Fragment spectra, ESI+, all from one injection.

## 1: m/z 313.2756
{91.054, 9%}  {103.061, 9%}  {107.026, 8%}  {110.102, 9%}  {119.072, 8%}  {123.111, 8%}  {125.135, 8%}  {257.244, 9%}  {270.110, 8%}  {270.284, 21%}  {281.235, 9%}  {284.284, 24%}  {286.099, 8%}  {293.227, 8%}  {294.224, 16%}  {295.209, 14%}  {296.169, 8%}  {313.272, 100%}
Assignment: Composition C19H37O3+; not identified further. Another ion of the same compound would help confirm this. Retention 29.7 min.

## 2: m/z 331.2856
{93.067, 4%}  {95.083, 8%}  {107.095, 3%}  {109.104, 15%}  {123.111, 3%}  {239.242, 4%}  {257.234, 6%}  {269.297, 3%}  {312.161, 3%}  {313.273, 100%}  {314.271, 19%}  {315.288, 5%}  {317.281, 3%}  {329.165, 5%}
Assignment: A weak lead: MG 16:0, C19H38O4, [M+H]+. Confidence 0.56. Retention 29.7 min.
Peak formulas, by exact mass: 313.273 C19H37O3+ (H2O lost)

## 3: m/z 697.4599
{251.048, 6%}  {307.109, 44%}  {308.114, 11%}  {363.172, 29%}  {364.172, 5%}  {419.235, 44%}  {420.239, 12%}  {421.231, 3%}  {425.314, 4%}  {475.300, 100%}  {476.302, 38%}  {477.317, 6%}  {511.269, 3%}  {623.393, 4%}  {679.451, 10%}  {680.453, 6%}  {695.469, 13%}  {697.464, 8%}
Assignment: Neutral losses: H2O to 679.451. Candidate ion formulas, none certain: C44H61N2O5+, score 0.13. Retention 29.9 min.

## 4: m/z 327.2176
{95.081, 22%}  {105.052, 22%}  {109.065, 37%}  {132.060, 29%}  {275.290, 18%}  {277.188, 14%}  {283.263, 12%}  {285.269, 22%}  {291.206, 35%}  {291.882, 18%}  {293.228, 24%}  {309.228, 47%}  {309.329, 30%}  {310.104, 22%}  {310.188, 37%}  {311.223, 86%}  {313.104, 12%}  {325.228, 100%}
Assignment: Neutral losses: NH3 to 310.188, H2S to 293.228. Retention 29.9 min.

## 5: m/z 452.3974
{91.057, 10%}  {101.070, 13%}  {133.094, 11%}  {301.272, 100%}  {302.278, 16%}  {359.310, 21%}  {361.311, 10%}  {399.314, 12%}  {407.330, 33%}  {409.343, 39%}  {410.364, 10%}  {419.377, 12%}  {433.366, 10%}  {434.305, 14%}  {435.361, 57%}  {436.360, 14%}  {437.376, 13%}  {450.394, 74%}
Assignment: Low-mass fragments fit 101.070 C4H9N2O+. Retention 30.0 min.

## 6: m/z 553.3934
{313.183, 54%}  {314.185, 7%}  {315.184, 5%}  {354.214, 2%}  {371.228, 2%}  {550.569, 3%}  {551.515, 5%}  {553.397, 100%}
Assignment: Ion formula probably C30H58NaO5S+. Confidence 0.71. Retention 30.1 min.
Candidates for C30H58O5S [M+Na]+, with the chance of each: Didodecyl 3,3'-sulphinylbispropionate, CCCCCCCCCCCCOC(=O)CC[S+]([O-])CCC(=O)OCCCCCCCCCCCC: 37%; not listed: 63%

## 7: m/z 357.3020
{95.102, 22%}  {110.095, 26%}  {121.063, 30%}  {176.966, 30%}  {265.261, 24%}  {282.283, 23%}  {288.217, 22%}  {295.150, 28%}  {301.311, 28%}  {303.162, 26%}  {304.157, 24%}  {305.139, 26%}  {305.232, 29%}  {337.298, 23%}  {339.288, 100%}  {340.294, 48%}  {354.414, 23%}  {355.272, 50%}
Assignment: Ion formula probably C21H41O4+. Much of the strong signal is not assigned to this ion. Retention 30.2 min.

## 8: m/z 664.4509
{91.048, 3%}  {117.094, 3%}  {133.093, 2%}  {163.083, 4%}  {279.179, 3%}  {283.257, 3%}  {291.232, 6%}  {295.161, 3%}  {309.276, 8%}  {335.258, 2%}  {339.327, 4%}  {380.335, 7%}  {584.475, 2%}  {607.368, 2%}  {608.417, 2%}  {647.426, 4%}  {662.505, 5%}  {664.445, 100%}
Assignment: Neutral losses: NH3 to 647.426. Retention 30.3 min.

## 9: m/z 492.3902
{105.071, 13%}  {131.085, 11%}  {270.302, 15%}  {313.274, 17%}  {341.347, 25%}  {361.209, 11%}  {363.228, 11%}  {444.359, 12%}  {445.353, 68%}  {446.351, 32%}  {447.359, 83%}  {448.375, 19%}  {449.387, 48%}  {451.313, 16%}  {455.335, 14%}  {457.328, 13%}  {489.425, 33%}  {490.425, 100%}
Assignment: Neutral losses: HNCO to 449.387, C2H6O to 446.351. Retention 30.3 min.

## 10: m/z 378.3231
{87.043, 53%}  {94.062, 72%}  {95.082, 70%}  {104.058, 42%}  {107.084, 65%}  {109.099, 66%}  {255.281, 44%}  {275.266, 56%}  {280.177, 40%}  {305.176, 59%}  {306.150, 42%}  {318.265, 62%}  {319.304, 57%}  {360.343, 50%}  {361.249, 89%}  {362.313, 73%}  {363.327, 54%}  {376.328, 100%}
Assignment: Low-mass fragments fit 87.043 C4H7O2+. Retention 30.4 min.

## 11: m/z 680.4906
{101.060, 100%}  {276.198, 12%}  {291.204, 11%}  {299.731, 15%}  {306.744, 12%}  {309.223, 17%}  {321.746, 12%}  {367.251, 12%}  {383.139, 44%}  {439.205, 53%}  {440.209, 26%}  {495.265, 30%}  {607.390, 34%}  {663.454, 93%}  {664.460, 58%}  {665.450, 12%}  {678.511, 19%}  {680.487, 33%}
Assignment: Candidate ion formulas, none certain: C35H71NO9P+, score 0.12. Retention 30.5 min.

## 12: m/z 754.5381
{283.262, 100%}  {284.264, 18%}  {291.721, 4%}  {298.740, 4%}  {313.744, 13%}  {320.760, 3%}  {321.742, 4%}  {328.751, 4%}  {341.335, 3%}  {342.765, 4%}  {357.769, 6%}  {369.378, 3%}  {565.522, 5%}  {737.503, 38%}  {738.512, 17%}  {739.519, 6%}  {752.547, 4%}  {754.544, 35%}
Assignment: Neutral losses: NH3 to 737.503. Candidate ion formulas, none certain: C42H77NO8P+, score 0.18. Retention 30.7 min.

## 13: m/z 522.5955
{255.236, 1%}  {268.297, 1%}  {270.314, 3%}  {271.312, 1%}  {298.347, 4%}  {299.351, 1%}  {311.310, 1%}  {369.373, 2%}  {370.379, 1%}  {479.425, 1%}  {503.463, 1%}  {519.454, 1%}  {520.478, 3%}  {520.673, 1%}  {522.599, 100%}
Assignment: Ion formula probably C36H76N+. This spectrum alone may not be enough to confirm it. Retention 30.7 min.

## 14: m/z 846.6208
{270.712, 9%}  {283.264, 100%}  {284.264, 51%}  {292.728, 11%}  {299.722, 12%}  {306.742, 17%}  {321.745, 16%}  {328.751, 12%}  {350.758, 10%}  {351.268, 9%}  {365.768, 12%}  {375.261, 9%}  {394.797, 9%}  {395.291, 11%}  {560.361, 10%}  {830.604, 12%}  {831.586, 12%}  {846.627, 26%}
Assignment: Ion formula probably C46H89NO10P+. Retention 30.8 min.
Peak formulas, by exact mass: 283.264 C18H35O2+; 560.361 C25H55NO10P+; 846.627 C46H89NO10P+ precursor

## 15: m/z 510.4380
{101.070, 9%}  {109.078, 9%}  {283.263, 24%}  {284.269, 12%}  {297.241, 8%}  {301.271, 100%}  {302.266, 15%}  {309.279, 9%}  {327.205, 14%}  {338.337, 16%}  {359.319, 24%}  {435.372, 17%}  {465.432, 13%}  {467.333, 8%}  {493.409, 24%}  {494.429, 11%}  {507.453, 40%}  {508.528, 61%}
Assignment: Neutral losses: NH3 to 493.409. Low-mass fragments fit 101.070 C4H9N2O+. Retention 30.9 min.

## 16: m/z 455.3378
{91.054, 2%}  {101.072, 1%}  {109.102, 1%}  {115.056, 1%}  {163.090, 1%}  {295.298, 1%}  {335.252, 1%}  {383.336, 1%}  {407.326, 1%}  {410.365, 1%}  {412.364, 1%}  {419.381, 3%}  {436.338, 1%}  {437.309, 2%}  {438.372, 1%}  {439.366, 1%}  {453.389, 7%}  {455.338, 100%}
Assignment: Low-mass fragments fit 109.102 C8H13+, 101.072 C4H9N2O+. Retention 31.1 min.

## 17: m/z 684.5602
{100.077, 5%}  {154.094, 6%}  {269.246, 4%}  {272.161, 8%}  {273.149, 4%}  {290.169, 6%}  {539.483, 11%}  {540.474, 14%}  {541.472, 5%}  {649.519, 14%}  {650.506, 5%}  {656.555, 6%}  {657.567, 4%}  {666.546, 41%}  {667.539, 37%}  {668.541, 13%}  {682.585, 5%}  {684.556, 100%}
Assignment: Ion formula probably C43H74NO5+. This scan alone may not settle the call. Confidence 0.81. Retention 31.2 min.
Peak formulas, by exact mass: 269.246 C17H33O2+; 273.149 C17H21O3+; 539.483 C37H63O2+; 540.474 C36H62NO2+; 649.519 C43H69O4+ (H2O + NH3 lost); 656.555 C42H74NO4+ (CO lost); 666.546 C43H72NO4+ (H2O lost); 684.556 C43H74NO5+ precursor

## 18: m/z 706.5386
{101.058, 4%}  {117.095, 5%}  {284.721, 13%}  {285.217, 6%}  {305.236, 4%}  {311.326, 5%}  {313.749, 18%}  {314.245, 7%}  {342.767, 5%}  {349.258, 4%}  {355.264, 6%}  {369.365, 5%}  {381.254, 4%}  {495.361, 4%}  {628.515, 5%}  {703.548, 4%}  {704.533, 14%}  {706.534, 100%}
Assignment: Ion formula probably C43H73NNaO5+. Another ion of the same compound would help confirm this. Retention 31.2 min.

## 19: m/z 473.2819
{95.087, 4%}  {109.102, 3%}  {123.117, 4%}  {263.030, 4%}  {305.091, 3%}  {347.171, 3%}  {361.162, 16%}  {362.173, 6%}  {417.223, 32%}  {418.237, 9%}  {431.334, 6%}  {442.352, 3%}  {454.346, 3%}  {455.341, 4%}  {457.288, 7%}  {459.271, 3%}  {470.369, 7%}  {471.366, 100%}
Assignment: Ion formula probably C24H41O9+. This spectrum alone may not be enough to confirm it. Retention 31.6 min.

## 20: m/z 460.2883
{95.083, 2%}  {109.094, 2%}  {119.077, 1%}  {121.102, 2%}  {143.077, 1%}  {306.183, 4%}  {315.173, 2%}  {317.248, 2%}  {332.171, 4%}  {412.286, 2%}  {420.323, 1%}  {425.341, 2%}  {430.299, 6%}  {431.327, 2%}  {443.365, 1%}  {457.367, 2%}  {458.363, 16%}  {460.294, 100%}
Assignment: Neutral losses: CH4S to 412.286. Low-mass fragments fit 121.102 C9H13+. Retention 31.6 min.

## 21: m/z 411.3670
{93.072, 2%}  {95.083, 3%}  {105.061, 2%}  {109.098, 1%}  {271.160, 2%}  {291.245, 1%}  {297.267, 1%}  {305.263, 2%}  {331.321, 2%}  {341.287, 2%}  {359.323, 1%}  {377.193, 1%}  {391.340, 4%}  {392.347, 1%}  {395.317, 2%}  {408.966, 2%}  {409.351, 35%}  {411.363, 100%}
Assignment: Low-mass fragments fit 93.072 C7H9+. Candidate ion formulas, none certain: C29H47O+, score 0.22. Retention 31.6 min.

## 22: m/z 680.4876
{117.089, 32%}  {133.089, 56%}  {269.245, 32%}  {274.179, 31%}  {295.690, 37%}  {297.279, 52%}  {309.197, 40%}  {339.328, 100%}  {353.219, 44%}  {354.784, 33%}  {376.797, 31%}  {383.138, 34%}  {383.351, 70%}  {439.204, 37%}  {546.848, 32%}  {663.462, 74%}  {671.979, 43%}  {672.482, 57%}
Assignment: Neutral losses: NH3 to 663.462. Retention 32.0 min.

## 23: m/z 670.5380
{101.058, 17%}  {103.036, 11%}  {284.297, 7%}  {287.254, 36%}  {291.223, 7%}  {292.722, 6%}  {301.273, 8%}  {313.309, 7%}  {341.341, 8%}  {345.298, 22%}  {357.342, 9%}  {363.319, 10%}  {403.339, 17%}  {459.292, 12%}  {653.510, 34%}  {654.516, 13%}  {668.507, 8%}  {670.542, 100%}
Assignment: Neutral losses: NH3 to 653.510. Candidate ion formulas, none certain: C37H72N3O7+, score 0.28. Retention 32.4 min.

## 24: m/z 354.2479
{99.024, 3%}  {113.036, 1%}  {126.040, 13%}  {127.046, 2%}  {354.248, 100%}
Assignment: Ion formula probably C20H36NO2S+. This scan alone may not settle the call. Retention 32.5 min.

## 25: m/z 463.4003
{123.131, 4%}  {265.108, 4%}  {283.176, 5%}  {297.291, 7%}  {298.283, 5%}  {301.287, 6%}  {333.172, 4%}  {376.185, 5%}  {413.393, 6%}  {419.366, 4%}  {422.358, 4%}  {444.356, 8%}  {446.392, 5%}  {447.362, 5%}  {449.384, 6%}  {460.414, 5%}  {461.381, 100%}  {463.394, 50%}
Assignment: Candidate ion formulas, none certain: C33H51O+, score 0.09. Retention 32.6 min.

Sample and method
Sample origin: Micromonospora aurantiaca
Instrument: micrOTOF-Q II
Preparation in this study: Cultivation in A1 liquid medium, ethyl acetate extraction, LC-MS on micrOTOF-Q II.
Medium: A1 liquid medium
Extract: ethyl acetate
Material: culture extract
Study: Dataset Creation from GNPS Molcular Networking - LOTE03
Tags: Marine, Bacteria
